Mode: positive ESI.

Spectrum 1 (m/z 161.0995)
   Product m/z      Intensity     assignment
      161.0995            100    precursor
       69.0702             35        C5H9+
       62.9903             30       CH3OS+
       57.0704             14        C4H9+
       77.0058              9      C2H5OS+
       97.1012              7       C7H13+
       55.0547              6        C4H7+
      111.1167              3       C8H15+
       84.9599              3
       67.0545              3        C5H7+
       87.0264              3       C4H7S+
      109.1013              3       C8H13+
       91.0211              2      C3H7OS+
      105.0370              2      C4H9OS+
       83.0858              2       C6H11+
       73.0109              2       C3H5S+
      101.0421              2       C5H9S+
ID: C8H17OS+; most likely C8H16OS as [M+H]+. No structure assigned. Elutes at 2.4 min.
Ranked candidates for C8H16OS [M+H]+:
- 1-sulfinyloctane, CCCCCCCC=S=O: 22%
- 3-butyl-1-oxido-2,3,4,5-tetrahydrothiophen-1-ium, CCCCC1CC[S+]([O-])C1: 4%
- 2,4,6-trimethylthiane 1-oxide, CC1CC(C)S(=O)C(C)C1: 4%
- not listed: 70%

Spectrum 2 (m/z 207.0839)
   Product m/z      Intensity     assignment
      207.0840            100    precursor
      157.1013             18      C12H13+
      129.0699             16       C10H9+
       84.9598             15
      189.0733              8     C12H13S+
      143.9969              7
      165.1136              6
      145.1014              4      C11H13+
      125.9864              3
      102.9703              3
      148.0868              2
      156.0934              2     C12H12+•
       81.0700              2        C6H9+
      120.9811              1
      173.0961              1     C12H13O+
      166.0975              1
      124.0872              1
      158.1057              1
       83.0604              1
      115.0551              1        C9H7+
      161.0991              1
      159.0812              1     C11H11O+
ID: C12H15OS+; most likely C12H14OS as [M+H]+. No structure assigned. Elutes at 2.4 min.
Ranked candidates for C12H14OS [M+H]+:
- 4-methyl-2-phenyl-3,6-dihydro-2H-thiopyran 1-oxide, CC1=CCS(=O)C(c2ccccc2)C1: 8%
- C=C(C)c1cc(C)cc2c1CS(=O)C2: 4%
- not listed: 88%

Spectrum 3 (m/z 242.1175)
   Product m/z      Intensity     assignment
      242.1176            100    precursor
      214.1227             25    C14H16NO+
      197.0994             15
      158.0598              4     C10H8NO+
      186.0550              2    C11H8NO2+
      215.1253              2
       95.0855              2       C7H11+
      102.0915              2
      225.1487              1
      213.0780              1
      197.0121              1
ID: C15H16NO2+; most likely C15H15NO2 as [M+H]+. No structure assigned. Elutes at 2.5 min.

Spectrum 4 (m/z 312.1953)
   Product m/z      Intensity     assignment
      312.1953            100    precursor
      294.1850             14    C20H24NO+
      295.1179              3
      297.1178              3
      289.0768              2
      266.1891              2
       95.0856              1       C7H11+
      284.2003              1    C19H26NO+
      307.0862              1
       72.0812              1      C4H10N+
      240.1376              1    C16H18NO+
      109.1012              1       C8H13+
      131.0856              1      C10H11+
      252.1750              1     C18H22N+
      254.1542              1    C17H20NO+
      251.1429              1     C18H19O+
      295.1889              1
      141.0161              1
      281.1781              1
       80.9477              1
      266.1558              1
       81.0702              1        C6H9+
ID: Best ion formula, uncertain: C20H26NO2+. Elutes at 2.5 min.
Ranked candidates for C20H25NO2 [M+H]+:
- Spiradine A, C=C1CC23CC4(O)C5C6(C)CCCC57C(C2CC1C(=O)C37)N4C6: 14%
- C=C1CC23CC4C5C6(C)CC(O)CC57C(C2C(=O)C1CC37)N4C6: 7%
- 5-Ketokobusine, C=C1C(=O)C23CC4C5C6(C)CCCC57C(C2CC1C(O)C37)N4C6: 4%
- not listed: 75%

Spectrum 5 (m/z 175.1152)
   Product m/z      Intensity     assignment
      175.1152            100    precursor
       69.0702             36        C5H9+
       77.0058             32      C2H5OS+
       83.0857             16       C6H11+
       57.0704             12        C4H9+
       91.0213             12      C3H7OS+
      151.9378              6
       62.9903              4       CH3OS+
       55.0547              4        C4H7+
       74.9311              4
      125.1327              3       C9H17+
      105.0370              3      C4H9OS+
       97.1012              3       C7H13+
       71.0858              3       C5H11+
       81.0700              3        C6H9+
       73.0109              3       C3H5S+
       92.9000              2
      119.0526              2     C5H11OS+
      123.1168              2       C9H15+
      133.9273              2
      101.0420              2       C5H9S+
       87.0264              2       C4H7S+
ID: C9H19OS+; most likely C9H18OS as [M+H]+. No structure assigned. Elutes at 2.5 min.

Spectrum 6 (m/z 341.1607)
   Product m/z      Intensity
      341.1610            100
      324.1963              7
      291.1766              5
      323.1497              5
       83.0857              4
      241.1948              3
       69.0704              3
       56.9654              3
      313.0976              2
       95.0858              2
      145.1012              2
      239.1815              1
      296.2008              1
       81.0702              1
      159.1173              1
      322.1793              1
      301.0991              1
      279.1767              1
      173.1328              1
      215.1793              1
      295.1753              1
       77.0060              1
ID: Losses from the precursor: H2O to 323.1497. Low-mass fragments fit 173.1328 C13H17+, 159.1173 C12H15+, 145.1012 C11H13+, 95.0858 C7H11+, 83.0857 C6H11+, 81.0702 C6H9+, 69.0704 C5H9+. Formula: undetermined. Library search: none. Elutes at 2.5 min.

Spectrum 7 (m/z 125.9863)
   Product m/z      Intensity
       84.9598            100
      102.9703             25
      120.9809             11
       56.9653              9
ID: Likely calcium adduct ion: CaC3H4NO2+. Elutes at 2.6 min.

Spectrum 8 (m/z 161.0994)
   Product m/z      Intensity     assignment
      161.0995            100    precursor
       69.0702             48        C5H9+
       77.0058             25      C2H5OS+
       84.9599             12
       62.9903              9       CH3OS+
       55.0547              9        C4H7+
       91.0211              7      C3H7OS+
       57.0704              7        C4H9+
      111.1164              6       C8H15+
       79.0214              6      C2H7OS+
       78.9241              6
      137.9873              5
       83.0858              4       C6H11+
      109.1012              2       C8H13+
       67.0546              2        C5H7+
      138.9864              2
ID: C8H17OS+; most likely C8H16OS as [M+H]+. No structure assigned. Elutes at 2.6 min.
Ranked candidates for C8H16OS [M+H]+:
- 1-sulfinyloctane, CCCCCCCC=S=O: 22%
- 3-butyl-1-oxido-2,3,4,5-tetrahydrothiophen-1-ium, CCCCC1CC[S+]([O-])C1: 4%
- 2,4,6-trimethylthiane 1-oxide, CC1CC(C)S(=O)C(C)C1: 4%
- not listed: 70%

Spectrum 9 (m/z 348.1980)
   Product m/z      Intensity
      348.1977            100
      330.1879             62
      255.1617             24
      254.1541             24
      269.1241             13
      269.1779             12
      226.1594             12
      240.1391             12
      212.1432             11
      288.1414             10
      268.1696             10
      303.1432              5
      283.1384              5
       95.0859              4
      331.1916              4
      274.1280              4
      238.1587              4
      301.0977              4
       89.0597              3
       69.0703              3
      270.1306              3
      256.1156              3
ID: Losses from the precursor: H2O to 330.1879. Formula candidates: C20H30NO2S+ 0.76. If right, neutral C20H29NO2S, [M+H]+. Under C20H30NO2S+: fragment formulas: 330.1879 C20H28NOS+, 288.1414 C17H22NOS+, 270.1306 C17H20NS+, 268.1696 C18H22NO+, 254.1541 C17H20NO+, 240.1391 C16H18NO+, 238.1587 C17H20N+, 226.1594 C16H20N+, 212.1432 C15H18N+, 95.0859 C7H11+, 69.0703 C5H9+. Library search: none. Elutes at 2.6 min.

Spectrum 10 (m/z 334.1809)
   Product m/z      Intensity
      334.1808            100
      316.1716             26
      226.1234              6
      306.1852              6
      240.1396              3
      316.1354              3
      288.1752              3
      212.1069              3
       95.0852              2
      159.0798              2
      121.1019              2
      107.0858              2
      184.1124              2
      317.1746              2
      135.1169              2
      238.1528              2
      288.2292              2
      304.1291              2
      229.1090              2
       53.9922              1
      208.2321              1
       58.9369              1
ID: Losses from the precursor: H2O to 316.1716, CO to 306.1852, CH2O2 to 288.1752. Low-mass fragments fit 135.1169 C10H15+, 121.1019 C9H13+, 107.0858 C8H11+, 95.0852 C7H11+. Formula: undetermined. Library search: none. Elutes at 2.7 min.

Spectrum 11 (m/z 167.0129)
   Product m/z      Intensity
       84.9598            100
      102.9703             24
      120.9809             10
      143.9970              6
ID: Reads as inorganic or metal-containing ion. Elutes at 2.7 min.

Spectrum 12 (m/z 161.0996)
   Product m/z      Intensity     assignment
      161.0995            100    precursor
       69.0702             50        C5H9+
       77.0058             25      C2H5OS+
       62.9904             11       CH3OS+
       84.9597             10
       57.0704              8        C4H9+
      111.1171              7       C8H15+
       83.0858              7       C6H11+
       91.0211              6      C3H7OS+
       78.9240              5
       55.0548              5        C4H7+
      139.0269              5
       79.0213              4      C2H7OS+
       97.1012              4       C7H13+
      137.9871              4
      105.0699              2
      109.1013              2       C8H13+
      102.9703              2
ID: C8H17OS+; most likely C8H16OS as [M+H]+. No structure assigned. Elutes at 2.8 min.
Ranked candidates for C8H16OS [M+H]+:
- 1-sulfinyloctane, CCCCCCCC=S=O: 22%
- 3-butyl-1-oxido-2,3,4,5-tetrahydrothiophen-1-ium, CCCCC1CC[S+]([O-])C1: 4%
- 2,4,6-trimethylthiane 1-oxide, CC1CC(C)S(=O)C(C)C1: 4%
- not listed: 70%

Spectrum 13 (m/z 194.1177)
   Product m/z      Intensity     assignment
      194.1177            100    precursor
      135.0441             53      C8H7O2+
       58.0656             16       C3H8N+
      176.0657              5
      162.0501              5
      149.0422              5
      177.0720              4
      107.0491              3       C7H7O+
       89.0599              2
ID: C11H16NO2+; most likely C11H16NO2 as [M]+. No structure assigned. Elutes at 2.8 min.
Ranked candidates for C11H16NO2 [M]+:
- (4-carboxyphenyl)methyl-trimethylazanium, C[N+](C)(C)Cc1ccc(C(=O)O)cc1: 57%
- (3-carboxyphenyl)methyl-trimethylazanium, C[N+](C)(C)Cc1cccc(C(=O)O)c1: 6%
- not listed: 37%

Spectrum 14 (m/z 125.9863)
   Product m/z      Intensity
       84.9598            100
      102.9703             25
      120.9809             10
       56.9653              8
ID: Likely calcium adduct ion: CaC3H4NO2+. Elutes at 2.8 min.

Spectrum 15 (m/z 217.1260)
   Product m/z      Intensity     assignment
      217.1260            100    precursor
      200.0656             65
      123.1168             52       C9H15+
      167.1432             24     C11H19O+
      149.1326             23      C11H17+
       81.0702             21        C6H9+
       95.0855             18       C7H11+
      199.1147             16    C11H19OS+
       83.0857             16       C6H11+
      109.1011             15       C8H13+
       69.0702             14        C5H9+
      121.1011             13       C9H13+
      107.0856             12       C8H11+
       77.0060             12      C2H5OS+
      185.0422             11
       97.1013             11       C7H13+
      163.1485             10
       57.0704              9        C4H9+
      134.8869              9
       55.0547              8        C4H7+
       91.0213              7      C3H7OS+
       93.0701              7        C7H9+
ID: Best ion formula, uncertain: C11H21O2S+. Elutes at 2.9 min.

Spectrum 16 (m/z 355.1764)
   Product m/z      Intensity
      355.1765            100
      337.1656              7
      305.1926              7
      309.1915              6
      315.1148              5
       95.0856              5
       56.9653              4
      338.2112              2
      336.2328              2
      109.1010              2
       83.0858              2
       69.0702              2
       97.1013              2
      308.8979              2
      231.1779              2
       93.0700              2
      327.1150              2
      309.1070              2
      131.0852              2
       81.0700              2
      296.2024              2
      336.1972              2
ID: Losses from the precursor: H2O to 337.1656. Low-mass fragments fit 131.0852 C10H11+, 109.1010 C8H13+, 97.1013 C7H13+, 95.0856 C7H11+, 93.0700 C7H9+, 83.0858 C6H11+, 81.0700 C6H9+, 69.0702 C5H9+. Formula: undetermined. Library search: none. Elutes at 2.9 min.

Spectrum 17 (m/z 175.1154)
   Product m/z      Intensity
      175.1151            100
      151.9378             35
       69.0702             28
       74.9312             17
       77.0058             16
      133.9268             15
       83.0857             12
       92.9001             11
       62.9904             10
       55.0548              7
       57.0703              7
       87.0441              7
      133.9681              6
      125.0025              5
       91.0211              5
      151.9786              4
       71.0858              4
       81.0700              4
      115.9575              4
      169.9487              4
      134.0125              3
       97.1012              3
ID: Best ion formula, uncertain: C9H19OS+. Elutes at 2.9 min.

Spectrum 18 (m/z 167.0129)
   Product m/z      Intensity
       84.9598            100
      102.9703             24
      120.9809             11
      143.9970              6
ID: Reads as inorganic or metal-containing ion. Elutes at 2.9 min.

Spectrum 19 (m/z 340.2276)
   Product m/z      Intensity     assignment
      340.2277            100    precursor
      267.1227             31
      322.2158             14    C22H28NO+
      149.0599             14      C9H9O2+
      107.0493             13       C7H7O+
      163.1118             11     C11H15O+
      323.1851              5
      294.1854              5    C20H24NO+
       71.0494              4       C4H7O+
      101.0600              4      C5H9O2+
      119.0706              4
       83.0493              3       C5H7O+
      312.2307              3
      323.1486              3
       81.0699              2        C6H9+
      321.2033              2
      294.2208              2     C21H28N+
       95.0855              2       C7H11+
ID: Best ion formula, uncertain: C22H30NO2+. Elutes at 2.9 min.

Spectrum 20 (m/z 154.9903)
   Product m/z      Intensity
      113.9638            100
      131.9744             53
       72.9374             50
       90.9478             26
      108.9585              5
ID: Reads as inorganic or metal-containing ion. Elutes at 3.0 min.

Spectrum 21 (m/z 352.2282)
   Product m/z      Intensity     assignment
      352.2276            100    precursor
      334.2162             11    C23H28NO+
      335.1507              3
      307.1736              3
      306.2213              2     C22H28N+
       81.0701              1        C6H9+
      324.2330              1    C22H30NO+
      145.1019              1      C11H13+
      307.0866              1
      131.0855              1      C10H11+
      306.1844              1    C21H24NO+
       95.0854              1       C7H11+
       80.9481              1
      294.1860              1    C20H24NO+
      334.1803              1
      289.0778              1
      119.0855              1       C9H11+
      247.2057              1     C17H27O+
      320.2010              1    C22H26NO+
      324.1377              1
      240.1398              1
      109.1012              1       C8H13+
ID: Best ion formula, uncertain: C23H30NO2+. This scan alone may not settle the call. Elutes at 3.0 min.

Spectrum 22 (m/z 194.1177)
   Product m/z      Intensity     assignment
      194.1177            100    precursor
      135.0441             53      C8H7O2+
       58.0656             18       C3H8N+
      107.0488              3       C7H7O+
       89.0597              2
ID: C11H16NO2+; most likely C11H16NO2 as [M]+. No structure assigned. Elutes at 3.0 min.
Ranked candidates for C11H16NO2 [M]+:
- (4-carboxyphenyl)methyl-trimethylazanium, C[N+](C)(C)Cc1ccc(C(=O)O)cc1: 57%
- (3-carboxyphenyl)methyl-trimethylazanium, C[N+](C)(C)Cc1cccc(C(=O)O)c1: 6%
- not listed: 37%

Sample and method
Source given for the study: environmental samples
Acquired on: Q Exactive
Preparation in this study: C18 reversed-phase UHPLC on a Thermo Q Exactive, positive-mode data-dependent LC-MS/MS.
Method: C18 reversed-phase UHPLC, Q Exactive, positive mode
Title: EMP 500 Metabolomics
